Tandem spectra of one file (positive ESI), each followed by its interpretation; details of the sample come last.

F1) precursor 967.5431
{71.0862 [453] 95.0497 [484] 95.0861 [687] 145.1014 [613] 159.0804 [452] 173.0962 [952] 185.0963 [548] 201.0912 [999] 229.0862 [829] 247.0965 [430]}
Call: By mass alone: 173.0962 C12H13O+, 159.0804 C11H11O+, 145.1014 C11H13+, 95.0861 C7H11+, 95.0497 C6H7O+. Formula: undetermined. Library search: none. tR 6.7 min.

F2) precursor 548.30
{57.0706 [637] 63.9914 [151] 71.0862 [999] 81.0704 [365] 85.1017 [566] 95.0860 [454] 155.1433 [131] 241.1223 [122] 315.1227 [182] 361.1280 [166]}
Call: By mass alone: 155.1433 C10H19O+, 95.0860 C7H11+, 85.1017 C6H13+, 81.0704 C6H9+, 71.0862 C5H11+. Formula: undetermined. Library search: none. tR 6.7 min.

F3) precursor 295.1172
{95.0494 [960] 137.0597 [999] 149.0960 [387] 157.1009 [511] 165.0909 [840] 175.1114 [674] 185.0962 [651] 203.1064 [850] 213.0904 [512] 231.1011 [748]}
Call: By mass alone: 149.0960 C10H13O+, 95.0494 C6H7O+. Formula: undetermined. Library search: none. tR 6.6 min.

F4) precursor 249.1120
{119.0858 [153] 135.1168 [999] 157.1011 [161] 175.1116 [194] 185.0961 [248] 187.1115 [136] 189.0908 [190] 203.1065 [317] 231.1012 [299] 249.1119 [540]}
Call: By mass alone: 157.1011 C12H13+, 135.1168 C10H15+, 119.0858 C9H11+. Formula: undetermined. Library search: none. tR 6.6 min.

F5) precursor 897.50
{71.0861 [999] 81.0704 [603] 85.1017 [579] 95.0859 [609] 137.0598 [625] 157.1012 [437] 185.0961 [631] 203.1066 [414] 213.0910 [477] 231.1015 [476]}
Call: By mass alone: 157.1012 C12H13+, 95.0859 C7H11+, 85.1017 C6H13+, 81.0704 C6H9+, 71.0861 C5H11+. Formula: undetermined. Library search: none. tR 6.6 min.

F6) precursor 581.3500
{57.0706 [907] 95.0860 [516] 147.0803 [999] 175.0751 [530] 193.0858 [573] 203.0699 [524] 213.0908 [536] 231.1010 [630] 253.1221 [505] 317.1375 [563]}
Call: By mass alone: 147.0803 C10H11O+, 95.0860 C7H11+. Formula: undetermined. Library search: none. tR 6.8 min.

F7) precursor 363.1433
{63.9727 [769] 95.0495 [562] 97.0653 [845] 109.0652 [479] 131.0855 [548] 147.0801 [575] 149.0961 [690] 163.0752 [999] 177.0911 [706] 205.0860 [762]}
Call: By mass alone: 149.0961 C10H13O+, 131.0855 C10H11+, 109.0652 C7H9O+, 97.0653 C6H9O+, 95.0495 C6H7O+. Formula: undetermined. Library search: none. tR 6.8 min.

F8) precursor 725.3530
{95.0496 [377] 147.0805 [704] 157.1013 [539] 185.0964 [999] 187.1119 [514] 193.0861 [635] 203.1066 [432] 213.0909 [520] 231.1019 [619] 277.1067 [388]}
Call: By mass alone: 157.1013 C12H13+, 147.0805 C10H11O+, 95.0496 C6H7O+. Formula: undetermined. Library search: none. tR 6.6 min.

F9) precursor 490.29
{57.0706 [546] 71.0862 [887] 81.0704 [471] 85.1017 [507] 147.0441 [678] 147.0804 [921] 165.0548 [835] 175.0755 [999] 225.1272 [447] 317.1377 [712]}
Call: By mass alone: 147.0804 C10H11O+, 85.1017 C6H13+, 81.0704 C6H9+. Formula: undetermined. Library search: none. tR 6.7 min.

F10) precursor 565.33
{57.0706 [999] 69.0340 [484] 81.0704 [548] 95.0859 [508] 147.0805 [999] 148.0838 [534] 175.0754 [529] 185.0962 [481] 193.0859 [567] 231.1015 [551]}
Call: By mass alone: 147.0805 C10H11O+, 95.0859 C7H11+, 81.0704 C6H9+, 69.0340 C4H5O+. Formula: undetermined. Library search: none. tR 6.8 min.

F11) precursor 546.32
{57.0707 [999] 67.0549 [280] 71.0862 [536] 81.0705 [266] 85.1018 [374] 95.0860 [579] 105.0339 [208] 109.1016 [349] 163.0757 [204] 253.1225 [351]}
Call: By mass alone: 109.1016 C8H13+, 95.0860 C7H11+, 85.1018 C6H13+, 81.0705 C6H9+. Formula: undetermined. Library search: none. tR 6.8 min.

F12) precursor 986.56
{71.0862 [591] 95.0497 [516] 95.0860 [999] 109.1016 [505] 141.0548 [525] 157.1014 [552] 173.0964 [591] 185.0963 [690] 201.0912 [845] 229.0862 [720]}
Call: By mass alone: 157.1014 C12H13+, 141.0548 C7H9O3+, 109.1016 C8H13+, 95.0860 C7H11+, 95.0497 C6H7O+. Formula: undetermined. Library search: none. tR 6.6 min.

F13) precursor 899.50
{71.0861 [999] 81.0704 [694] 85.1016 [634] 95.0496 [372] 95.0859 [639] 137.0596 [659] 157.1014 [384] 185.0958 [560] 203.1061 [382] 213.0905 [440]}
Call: By mass alone: 157.1014 C12H13+, 95.0859 C7H11+, 95.0496 C6H7O+, 85.1016 C6H13+, 81.0704 C6H9+, 71.0861 C5H11+. Formula: undetermined. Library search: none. tR 6.6 min.

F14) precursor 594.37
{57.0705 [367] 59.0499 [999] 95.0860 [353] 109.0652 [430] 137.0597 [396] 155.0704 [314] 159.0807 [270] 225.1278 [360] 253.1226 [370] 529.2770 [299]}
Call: By mass alone: 155.0704 C8H11O3+, 109.0652 C7H9O+, 95.0860 C7H11+. Formula: undetermined. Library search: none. tR 6.8 min.

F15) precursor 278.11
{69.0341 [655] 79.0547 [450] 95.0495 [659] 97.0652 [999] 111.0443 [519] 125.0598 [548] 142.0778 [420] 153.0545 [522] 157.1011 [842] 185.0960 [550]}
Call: Best ion formula, uncertain: C15H17O5+. The selected precursor is its M+1 isotope peak. tR 6.6 min.

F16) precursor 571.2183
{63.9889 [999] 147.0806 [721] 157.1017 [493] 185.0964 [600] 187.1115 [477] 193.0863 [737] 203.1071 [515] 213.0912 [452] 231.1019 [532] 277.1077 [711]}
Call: By mass alone: 157.1017 C12H13+, 147.0806 C10H11O+. Formula: undetermined. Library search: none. tR 6.6 min.

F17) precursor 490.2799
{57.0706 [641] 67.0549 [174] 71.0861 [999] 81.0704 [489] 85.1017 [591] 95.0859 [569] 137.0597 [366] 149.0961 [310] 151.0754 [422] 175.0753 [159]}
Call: By mass alone: 149.0961 C10H13O+, 95.0859 C7H11+, 85.1017 C6H13+, 81.0704 C6H9+, 71.0861 C5H11+. Formula: undetermined. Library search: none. tR 6.6 min.

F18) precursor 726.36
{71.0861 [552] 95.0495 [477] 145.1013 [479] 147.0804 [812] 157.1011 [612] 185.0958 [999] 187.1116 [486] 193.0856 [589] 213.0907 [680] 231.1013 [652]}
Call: By mass alone: 157.1011 C12H13+, 147.0804 C10H11O+, 145.1013 C11H13+, 95.0495 C6H7O+, 71.0861 C5H11+. Formula: undetermined. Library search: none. tR 6.6 min.

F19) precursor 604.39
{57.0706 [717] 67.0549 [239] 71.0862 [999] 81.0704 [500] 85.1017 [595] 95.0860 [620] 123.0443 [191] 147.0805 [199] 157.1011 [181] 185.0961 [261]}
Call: Best ion formula, uncertain: C35H55O8+. The selected precursor is its M+1 isotope peak. tR 6.6 min.

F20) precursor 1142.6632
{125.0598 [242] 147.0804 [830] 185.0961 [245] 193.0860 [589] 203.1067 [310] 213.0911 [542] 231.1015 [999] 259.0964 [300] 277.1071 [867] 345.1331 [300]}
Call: By mass alone: 147.0804 C10H11O+, 125.0598 C7H9O2+. Formula: undetermined. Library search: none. tR 6.7 min.

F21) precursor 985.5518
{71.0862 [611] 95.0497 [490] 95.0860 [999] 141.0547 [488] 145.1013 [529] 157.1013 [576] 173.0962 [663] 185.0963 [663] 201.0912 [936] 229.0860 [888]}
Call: By mass alone: 157.1013 C12H13+, 145.1013 C11H13+, 141.0547 C7H9O3+, 95.0860 C7H11+, 95.0497 C6H7O+. Formula: undetermined. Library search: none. tR 6.6 min.

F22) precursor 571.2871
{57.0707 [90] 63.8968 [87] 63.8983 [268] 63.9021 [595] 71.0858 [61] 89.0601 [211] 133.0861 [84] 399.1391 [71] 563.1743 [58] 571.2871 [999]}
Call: By mass alone: 133.0861 C6H13O3+, 89.0601 C4H9O2+, 71.0858 C5H11+. Formula: undetermined. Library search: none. tR 6.8 min.

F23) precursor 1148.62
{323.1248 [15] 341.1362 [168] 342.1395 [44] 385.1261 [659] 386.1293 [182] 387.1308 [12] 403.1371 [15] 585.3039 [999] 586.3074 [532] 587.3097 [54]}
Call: Best ion formula, uncertain: C62H92NaO18+. The selected precursor is its M+1 isotope peak. tR 6.7 min.

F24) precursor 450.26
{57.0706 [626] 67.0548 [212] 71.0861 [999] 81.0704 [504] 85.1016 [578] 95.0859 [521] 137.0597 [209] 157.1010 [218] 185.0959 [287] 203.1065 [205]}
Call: By mass alone: 95.0859 C7H11+, 85.1016 C6H13+, 81.0704 C6H9+, 71.0861 C5H11+, 67.0548 C5H7+. Formula: undetermined. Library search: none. tR 6.6 min.

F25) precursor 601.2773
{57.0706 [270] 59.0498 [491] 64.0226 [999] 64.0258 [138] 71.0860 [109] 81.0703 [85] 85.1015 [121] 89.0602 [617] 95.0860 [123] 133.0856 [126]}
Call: By mass alone: 95.0860 C7H11+, 89.0602 C4H9O2+, 85.1015 C6H13+, 81.0703 C6H9+, 71.0860 C5H11+. Formula: undetermined. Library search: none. tR 6.8 min.

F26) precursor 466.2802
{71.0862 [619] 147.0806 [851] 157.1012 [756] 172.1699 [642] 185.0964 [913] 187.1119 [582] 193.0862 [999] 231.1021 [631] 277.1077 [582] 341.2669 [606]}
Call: By mass alone: 172.1699 C10H22NO+, 157.1012 C12H13+. Formula: undetermined. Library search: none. tR 6.6 min.

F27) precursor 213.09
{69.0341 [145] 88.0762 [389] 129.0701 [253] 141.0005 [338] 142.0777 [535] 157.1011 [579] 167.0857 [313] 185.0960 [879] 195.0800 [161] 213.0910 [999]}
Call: By mass alone: 129.0701 C10H9+, 88.0762 C4H10NO+, 69.0341 C4H5O+. Formula: undetermined. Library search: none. tR 6.6 min.

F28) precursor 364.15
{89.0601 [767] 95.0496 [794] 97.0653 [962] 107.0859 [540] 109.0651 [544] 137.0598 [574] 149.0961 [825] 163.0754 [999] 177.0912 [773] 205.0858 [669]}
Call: By mass alone: 149.0961 C10H13O+, 109.0651 C7H9O+, 107.0859 C8H11+, 97.0653 C6H9O+, 95.0496 C6H7O+, 89.0601 C4H9O2+. Formula: undetermined. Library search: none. tR 6.8 min.

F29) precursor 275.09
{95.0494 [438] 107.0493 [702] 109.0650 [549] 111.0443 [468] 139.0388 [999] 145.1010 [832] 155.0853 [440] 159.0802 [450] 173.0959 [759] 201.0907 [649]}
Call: By mass alone: 111.0443 C6H7O2+, 109.0650 C7H9O+, 107.0493 C7H7O+, 95.0494 C6H7O+. Formula: undetermined. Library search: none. tR 6.6 min.

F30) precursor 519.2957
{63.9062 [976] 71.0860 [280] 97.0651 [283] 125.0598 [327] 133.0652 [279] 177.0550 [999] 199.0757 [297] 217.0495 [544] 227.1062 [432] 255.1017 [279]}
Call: By mass alone: 125.0598 C7H9O2+, 97.0651 C6H9O+, 71.0860 C5H11+. Formula: undetermined. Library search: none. tR 6.8 min.

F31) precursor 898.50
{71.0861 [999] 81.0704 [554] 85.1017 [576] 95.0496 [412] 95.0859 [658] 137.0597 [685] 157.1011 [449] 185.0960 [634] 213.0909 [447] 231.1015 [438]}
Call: By mass alone: 157.1011 C12H13+, 95.0859 C7H11+, 95.0496 C6H7O+, 85.1017 C6H13+, 81.0704 C6H9+, 71.0861 C5H11+. Formula: undetermined. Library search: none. tR 6.6 min.

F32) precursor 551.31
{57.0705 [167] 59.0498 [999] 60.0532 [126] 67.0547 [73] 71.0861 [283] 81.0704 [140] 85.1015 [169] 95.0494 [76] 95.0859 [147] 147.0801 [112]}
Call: By mass alone: 95.0859 C7H11+, 95.0494 C6H7O+, 85.1015 C6H13+, 81.0704 C6H9+, 71.0861 C5H11+, 67.0547 C5H7+. Formula: undetermined. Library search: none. tR 6.8 min.

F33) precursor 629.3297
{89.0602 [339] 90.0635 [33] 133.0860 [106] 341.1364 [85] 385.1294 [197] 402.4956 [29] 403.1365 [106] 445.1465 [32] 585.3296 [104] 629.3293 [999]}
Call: By mass alone: 133.0860 C6H13O3+, 89.0602 C4H9O2+. Formula: undetermined. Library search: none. tR 6.6 min.

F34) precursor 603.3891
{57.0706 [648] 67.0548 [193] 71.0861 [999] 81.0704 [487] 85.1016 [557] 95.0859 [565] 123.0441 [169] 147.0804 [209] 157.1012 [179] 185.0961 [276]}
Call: By mass alone: 157.1012 C12H13+, 147.0804 C10H11O+, 123.0441 C7H7O2+, 95.0859 C7H11+, 85.1016 C6H13+, 81.0704 C6H9+, 71.0861 C5H11+, 67.0548 C5H7+. Formula: undetermined. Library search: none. tR 6.6 min.

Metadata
Species: Euphorbiaceae
Acquired on: Q-Exactive Plus
Preparation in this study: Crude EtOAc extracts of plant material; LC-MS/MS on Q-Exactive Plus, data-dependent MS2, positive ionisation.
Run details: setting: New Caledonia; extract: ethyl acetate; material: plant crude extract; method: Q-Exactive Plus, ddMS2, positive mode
Study: New Caledonian Euphorbiaceae part2
Repository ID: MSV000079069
